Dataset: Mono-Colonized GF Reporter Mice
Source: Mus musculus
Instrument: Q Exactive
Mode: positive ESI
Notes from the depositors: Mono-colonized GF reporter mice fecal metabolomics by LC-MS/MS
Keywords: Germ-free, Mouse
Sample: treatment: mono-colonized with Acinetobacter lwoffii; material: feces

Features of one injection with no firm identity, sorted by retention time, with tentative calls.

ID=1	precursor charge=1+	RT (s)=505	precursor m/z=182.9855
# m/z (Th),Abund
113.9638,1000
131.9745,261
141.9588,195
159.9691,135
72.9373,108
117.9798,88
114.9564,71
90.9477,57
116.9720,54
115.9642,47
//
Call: Reads as inorganic or metal-containing ion.

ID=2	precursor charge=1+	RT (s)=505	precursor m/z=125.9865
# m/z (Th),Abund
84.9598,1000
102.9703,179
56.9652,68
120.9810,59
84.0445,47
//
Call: Probably not a sample metabolite as such: calcium adduct ion, CaC3H4NO2+.

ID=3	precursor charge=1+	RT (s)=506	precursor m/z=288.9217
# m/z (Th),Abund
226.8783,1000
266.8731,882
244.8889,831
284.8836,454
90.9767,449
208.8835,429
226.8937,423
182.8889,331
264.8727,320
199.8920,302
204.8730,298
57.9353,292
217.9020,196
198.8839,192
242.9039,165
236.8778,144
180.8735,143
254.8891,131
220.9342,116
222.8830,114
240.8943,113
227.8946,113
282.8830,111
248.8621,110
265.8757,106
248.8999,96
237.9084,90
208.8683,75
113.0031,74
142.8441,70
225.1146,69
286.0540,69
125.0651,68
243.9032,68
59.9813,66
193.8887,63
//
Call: Reads as inorganic or metal-containing ion.

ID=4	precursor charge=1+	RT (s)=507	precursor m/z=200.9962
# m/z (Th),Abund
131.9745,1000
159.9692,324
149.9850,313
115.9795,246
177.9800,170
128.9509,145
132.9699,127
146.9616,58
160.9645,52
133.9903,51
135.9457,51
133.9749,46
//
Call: Reads as inorganic or metal-containing ion.

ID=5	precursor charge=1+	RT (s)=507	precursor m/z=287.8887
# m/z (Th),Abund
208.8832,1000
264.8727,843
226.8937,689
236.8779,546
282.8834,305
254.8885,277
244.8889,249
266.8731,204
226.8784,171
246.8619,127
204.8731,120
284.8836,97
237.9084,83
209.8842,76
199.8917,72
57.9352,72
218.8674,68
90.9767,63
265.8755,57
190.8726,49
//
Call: Reads as inorganic or metal-containing ion.

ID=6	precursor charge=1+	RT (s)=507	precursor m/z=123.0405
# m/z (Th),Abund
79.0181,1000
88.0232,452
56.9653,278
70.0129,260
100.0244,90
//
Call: Probably not a sample metabolite as such: magnesium adduct ion, MgC4H7N2O+. A better scan would help confirm this.

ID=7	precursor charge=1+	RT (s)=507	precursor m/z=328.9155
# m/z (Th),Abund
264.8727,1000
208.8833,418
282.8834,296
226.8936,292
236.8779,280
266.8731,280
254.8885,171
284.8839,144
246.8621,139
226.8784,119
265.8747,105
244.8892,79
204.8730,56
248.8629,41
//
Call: Reads as inorganic or metal-containing ion.

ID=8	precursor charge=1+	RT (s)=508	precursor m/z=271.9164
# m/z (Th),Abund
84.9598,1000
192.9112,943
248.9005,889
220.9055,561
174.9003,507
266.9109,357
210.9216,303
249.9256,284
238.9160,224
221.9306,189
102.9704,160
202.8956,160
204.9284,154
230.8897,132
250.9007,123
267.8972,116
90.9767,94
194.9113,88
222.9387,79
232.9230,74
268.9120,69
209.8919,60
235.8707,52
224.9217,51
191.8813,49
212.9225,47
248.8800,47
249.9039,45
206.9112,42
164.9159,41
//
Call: Reads as inorganic or metal-containing ion.

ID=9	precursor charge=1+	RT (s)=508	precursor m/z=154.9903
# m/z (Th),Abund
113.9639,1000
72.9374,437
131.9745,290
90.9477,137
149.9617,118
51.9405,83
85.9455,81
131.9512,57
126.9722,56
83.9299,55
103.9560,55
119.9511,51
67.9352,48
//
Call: Reads as inorganic or metal-containing ion.

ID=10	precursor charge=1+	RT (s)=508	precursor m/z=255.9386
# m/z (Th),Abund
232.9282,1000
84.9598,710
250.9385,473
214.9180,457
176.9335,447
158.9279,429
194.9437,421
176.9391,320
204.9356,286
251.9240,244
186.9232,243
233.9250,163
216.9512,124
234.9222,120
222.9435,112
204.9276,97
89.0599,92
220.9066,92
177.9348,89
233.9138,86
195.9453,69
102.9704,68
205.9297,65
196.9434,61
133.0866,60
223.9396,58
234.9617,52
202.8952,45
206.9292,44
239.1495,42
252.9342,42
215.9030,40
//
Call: Reads as inorganic or metal-containing ion.

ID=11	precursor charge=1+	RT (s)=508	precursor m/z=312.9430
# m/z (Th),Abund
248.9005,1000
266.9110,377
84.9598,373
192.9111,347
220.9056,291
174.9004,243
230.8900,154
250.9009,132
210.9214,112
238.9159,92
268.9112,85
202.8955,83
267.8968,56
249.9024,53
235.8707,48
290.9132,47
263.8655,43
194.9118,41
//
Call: Reads as inorganic or metal-containing ion.

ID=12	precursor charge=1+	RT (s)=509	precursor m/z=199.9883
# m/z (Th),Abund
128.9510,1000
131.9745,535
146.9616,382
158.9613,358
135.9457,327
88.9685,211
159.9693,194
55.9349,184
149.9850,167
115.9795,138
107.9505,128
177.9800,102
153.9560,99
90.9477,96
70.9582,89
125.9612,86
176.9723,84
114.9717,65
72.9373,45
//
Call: Reads as inorganic or metal-containing ion.

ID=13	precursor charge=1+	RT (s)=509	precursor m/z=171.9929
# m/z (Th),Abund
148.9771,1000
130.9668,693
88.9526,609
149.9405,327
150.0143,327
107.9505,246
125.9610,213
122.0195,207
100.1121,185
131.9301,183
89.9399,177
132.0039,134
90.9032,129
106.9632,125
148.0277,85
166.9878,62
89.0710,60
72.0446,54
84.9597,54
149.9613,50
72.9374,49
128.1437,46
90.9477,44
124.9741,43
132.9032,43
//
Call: Reads as inorganic or metal-containing ion.

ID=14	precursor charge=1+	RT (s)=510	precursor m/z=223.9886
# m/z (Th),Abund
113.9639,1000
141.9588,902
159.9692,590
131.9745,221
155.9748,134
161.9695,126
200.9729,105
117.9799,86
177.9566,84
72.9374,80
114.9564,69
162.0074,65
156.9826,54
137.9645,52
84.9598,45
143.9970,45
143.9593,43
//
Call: Reads as inorganic or metal-containing ion.

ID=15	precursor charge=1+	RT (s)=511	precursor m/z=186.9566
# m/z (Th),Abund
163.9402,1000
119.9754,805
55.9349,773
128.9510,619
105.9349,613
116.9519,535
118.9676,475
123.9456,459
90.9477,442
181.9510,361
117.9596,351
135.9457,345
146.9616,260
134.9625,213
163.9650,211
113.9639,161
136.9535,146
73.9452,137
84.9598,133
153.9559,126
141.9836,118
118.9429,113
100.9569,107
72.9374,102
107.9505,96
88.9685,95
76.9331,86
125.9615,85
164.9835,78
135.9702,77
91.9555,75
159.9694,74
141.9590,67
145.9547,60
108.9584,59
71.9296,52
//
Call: Reads as inorganic or metal-containing ion.
